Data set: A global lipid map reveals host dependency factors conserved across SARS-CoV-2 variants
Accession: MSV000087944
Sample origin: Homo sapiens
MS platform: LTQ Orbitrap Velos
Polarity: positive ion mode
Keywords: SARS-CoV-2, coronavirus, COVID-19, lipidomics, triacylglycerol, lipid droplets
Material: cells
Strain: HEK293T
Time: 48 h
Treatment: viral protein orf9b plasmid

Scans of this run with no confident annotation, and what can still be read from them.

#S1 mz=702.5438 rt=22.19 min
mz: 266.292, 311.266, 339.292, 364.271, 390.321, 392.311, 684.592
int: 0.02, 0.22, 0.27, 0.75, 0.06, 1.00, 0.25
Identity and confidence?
Best ion formula, uncertain: C39H77NO7P+. A better scan would help confirm this.

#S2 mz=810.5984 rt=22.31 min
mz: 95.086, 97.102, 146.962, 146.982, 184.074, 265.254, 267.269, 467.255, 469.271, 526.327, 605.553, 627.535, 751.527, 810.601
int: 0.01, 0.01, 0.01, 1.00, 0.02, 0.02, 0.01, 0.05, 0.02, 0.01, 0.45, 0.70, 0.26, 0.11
label: -, -, -, C2H5NaO4P+, -, -, -, C23H41NaO6P+, -, -, C39H73O4+, -, C41H77NaO8P+, C44H86NNaO8P+ precursor
Best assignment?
Best ion formula, uncertain: C44H86NNaO8P+. A better scan would help confirm this.

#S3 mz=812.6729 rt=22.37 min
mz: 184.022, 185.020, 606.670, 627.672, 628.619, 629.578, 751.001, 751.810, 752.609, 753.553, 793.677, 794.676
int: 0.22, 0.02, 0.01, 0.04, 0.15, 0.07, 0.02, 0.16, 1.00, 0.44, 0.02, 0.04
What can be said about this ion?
A weak lead: SM 42:3;O2, C47H91N2O6P, [M+H]+. What was isolated is the M+1 isotope of that ion.

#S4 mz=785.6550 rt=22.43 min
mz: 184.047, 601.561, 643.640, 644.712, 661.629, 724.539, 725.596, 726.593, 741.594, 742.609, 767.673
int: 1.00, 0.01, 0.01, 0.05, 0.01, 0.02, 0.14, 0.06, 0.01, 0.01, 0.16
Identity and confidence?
Best ion formula, uncertain: C45H90N2O6P+.

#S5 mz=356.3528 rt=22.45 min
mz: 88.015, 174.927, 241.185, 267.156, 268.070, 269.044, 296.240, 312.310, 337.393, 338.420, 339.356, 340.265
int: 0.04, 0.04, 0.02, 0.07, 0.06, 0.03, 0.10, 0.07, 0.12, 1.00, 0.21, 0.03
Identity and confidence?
The ion is C22H46NO2+. Some main peaks are unassigned, so the spectrum may be mixed.

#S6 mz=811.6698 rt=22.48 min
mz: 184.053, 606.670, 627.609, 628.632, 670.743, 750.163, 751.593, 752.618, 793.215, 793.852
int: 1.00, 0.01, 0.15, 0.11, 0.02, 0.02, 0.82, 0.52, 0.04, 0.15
label: -, -, C43H79O2+, -, -, -, -, C44H85N2O5P+•, -, -
Annotation?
A weak lead: SM 42:3;O2, C47H91N2O6P, [M+H]+. A better scan would help confirm this.

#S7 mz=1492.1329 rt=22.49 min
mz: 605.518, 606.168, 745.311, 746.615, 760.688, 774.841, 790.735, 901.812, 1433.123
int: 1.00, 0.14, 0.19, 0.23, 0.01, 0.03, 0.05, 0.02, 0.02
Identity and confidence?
Best ion formula, uncertain: C82H161N2O16P2+. Another ion of the same compound would help confirm this. Some main peaks are unassigned, so the spectrum may be mixed.

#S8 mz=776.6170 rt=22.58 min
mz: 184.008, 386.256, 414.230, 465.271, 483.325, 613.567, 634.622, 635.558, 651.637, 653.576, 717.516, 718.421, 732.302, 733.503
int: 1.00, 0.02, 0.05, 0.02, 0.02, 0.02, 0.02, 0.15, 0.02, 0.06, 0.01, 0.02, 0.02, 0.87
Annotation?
Best ion formula, uncertain: C43H87NO8P+. A better scan would help confirm this.

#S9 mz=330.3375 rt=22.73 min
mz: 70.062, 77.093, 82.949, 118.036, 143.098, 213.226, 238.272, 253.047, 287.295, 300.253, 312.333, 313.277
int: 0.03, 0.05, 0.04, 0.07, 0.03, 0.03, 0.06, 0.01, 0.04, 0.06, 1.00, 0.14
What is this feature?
The ion is C20H44NO2+. Some main peaks are unassigned, so the spectrum may be mixed.

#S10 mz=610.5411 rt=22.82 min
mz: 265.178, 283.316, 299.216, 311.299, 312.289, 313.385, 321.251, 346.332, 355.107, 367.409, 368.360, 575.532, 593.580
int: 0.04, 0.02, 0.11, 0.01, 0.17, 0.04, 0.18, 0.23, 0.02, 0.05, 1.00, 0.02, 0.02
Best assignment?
Best ion formula, uncertain: C37H72NO5+. A better scan would help confirm this.

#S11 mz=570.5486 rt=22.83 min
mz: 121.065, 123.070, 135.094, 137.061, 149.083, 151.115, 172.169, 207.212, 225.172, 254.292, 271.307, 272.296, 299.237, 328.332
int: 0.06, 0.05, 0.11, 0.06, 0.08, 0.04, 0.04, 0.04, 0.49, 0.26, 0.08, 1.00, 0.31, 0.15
label: C8H9O+, -, -, -, -, -, -, -, -, -, -, C17H38NO+, -, -
What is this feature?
Best ion formula, uncertain: C35H72NO4+. A better scan would help confirm this.

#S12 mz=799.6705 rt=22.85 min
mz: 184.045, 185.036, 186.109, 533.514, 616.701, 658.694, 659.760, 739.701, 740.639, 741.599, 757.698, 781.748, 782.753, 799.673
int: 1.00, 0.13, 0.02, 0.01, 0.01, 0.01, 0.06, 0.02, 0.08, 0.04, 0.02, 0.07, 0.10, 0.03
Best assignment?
Ion C46H92N2O6P+, likely [M+H]+ of C46H91N2O6P; structure open. A better scan would help confirm this.

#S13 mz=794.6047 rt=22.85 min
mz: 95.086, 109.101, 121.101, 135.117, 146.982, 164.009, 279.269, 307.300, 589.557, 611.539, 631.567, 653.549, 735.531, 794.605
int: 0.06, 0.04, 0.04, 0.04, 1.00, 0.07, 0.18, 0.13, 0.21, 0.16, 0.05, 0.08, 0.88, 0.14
label: C7H11+, C8H13+, C9H13+, C10H15+, C2H5NaO4P+, C2H8NNaO4P+, C19H35O+, C21H39O+, C39H73O3+, C39H72NaO3+, -, -, C41H77NaO7P+, C44H86NNaO7P+ precursor
Which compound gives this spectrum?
A weak lead: PC O-36:2, C44H86NO7P, [M+Na]+.

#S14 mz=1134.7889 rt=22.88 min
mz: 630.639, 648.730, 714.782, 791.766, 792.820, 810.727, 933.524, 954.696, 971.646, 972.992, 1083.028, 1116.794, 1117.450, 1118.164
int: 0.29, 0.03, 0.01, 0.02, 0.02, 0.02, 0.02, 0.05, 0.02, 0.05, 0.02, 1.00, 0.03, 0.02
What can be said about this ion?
Best ion formula, uncertain: C60H112NO18+. A better scan would help confirm this.

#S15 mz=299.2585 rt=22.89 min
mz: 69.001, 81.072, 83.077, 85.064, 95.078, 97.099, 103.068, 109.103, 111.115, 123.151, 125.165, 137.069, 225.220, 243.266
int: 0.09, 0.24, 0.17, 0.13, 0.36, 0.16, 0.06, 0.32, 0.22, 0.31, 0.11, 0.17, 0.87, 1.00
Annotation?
Best ion formula, uncertain: C18H35O3+.

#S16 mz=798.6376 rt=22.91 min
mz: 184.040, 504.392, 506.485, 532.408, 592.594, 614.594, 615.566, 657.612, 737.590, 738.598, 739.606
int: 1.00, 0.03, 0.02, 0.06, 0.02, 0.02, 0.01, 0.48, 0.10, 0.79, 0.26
label: C11H6NO2+, -, -, -, -, -, -, -, -, -, -
Which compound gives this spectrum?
Likely the lipid PC O-38:3 (C46H88NO7P, [M+H]+). A better scan would help confirm this.

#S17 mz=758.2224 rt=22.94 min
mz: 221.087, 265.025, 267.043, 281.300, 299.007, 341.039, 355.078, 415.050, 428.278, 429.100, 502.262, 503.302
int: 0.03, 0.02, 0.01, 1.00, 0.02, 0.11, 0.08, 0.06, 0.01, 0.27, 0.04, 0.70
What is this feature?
Likely siloxane background ion. A better scan would help confirm this.

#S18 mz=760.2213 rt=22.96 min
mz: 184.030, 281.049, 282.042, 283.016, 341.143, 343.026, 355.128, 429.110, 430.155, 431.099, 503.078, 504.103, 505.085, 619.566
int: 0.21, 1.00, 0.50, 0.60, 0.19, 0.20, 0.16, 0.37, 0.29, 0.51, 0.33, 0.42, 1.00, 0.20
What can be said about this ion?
Likely siloxane background ion. A better scan would help confirm this.

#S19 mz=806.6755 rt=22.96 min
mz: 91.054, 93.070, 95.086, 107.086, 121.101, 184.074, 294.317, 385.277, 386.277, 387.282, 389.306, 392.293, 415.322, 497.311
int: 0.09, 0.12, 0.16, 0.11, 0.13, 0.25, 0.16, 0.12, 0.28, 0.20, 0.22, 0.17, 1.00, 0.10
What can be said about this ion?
Fragments with one fitting formula: 121.101 C9H13+, 107.086 C8H11+, 95.086 C7H11+, 93.070 C7H9+, 91.054 C7H7+.

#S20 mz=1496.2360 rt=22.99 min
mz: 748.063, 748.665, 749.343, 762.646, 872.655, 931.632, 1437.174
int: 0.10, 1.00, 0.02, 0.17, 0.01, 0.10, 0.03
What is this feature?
Best ion formula, uncertain: C84H173N2O14P2+. Another ion of the same compound would help confirm this. Some main peaks are unassigned, so the spectrum may be mixed.

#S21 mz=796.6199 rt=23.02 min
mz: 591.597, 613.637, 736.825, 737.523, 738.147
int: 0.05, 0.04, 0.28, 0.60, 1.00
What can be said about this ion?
Best ion formula, uncertain: C44H88NNaO7P+. A better scan would help confirm this. Some main peaks are unassigned, so the spectrum may be mixed.

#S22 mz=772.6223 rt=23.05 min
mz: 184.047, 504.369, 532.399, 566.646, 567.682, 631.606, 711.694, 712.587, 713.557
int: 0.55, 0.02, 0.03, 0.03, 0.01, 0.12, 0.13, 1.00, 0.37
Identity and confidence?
Best ion formula, uncertain: C44H87NO7P+. A better scan would help confirm this. Some main peaks are unassigned, so the spectrum may be mixed.

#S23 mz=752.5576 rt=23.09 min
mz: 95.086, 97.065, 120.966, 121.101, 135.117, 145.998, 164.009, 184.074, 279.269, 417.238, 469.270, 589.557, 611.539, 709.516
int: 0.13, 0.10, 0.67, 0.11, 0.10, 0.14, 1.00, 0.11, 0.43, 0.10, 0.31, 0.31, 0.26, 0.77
label: C7H11+, C6H9O+, -, C9H13+, C10H15+, C2H6NNaO3P+, C2H8NNaO4P+, -, C19H35O+, C19H39NaO6P+, C23H43NaO6P+, C39H73O3+, C39H72NaO3+, C39H75NaO7P+
What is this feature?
Best ion formula, uncertain: C41H80NNaO7P+. Class: Glycerophospholipids. A better scan would help confirm this.

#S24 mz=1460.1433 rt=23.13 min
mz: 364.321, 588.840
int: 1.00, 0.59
label: C23H42NO2+, -
Identity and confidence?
Likely the lipid PE O-36:2 (C41H80NO7P, [2M+H]+). Another ion of the same compound would help confirm this.

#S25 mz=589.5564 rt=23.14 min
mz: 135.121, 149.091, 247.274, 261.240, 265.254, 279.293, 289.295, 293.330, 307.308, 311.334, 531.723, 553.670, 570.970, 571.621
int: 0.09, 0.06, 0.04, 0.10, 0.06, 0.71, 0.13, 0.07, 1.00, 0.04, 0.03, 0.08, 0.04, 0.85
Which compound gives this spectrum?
Best ion formula, uncertain: C39H73O3+. A better scan would help confirm this. Some main peaks are unassigned, so the spectrum may be mixed.

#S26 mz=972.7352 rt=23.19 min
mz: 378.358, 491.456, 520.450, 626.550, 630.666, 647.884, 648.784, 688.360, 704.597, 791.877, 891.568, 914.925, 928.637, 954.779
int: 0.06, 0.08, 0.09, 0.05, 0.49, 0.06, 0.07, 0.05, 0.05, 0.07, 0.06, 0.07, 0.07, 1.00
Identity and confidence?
Best ion formula, uncertain: C54H102NO13+. A better scan would help confirm this.

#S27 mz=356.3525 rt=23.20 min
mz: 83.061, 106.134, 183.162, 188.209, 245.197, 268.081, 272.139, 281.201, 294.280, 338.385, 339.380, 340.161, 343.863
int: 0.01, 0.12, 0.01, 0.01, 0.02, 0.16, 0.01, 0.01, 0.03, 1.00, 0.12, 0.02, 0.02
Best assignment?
Best ion formula, uncertain: C22H46NO2+. Some main peaks are unassigned, so the spectrum may be mixed.

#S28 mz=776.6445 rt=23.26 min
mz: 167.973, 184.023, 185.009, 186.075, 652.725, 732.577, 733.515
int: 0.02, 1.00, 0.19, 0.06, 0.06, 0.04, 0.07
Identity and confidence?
Best ion formula, uncertain: C44H89NO7P+. What was isolated is the M+2 isotope of that ion.

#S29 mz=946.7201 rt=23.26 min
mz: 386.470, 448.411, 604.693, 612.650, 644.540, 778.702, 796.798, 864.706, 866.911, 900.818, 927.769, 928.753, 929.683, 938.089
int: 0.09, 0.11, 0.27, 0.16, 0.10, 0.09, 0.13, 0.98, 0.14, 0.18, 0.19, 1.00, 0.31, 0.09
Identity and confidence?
Best ion formula, uncertain: C52H100NO13+. A better scan would help confirm this.
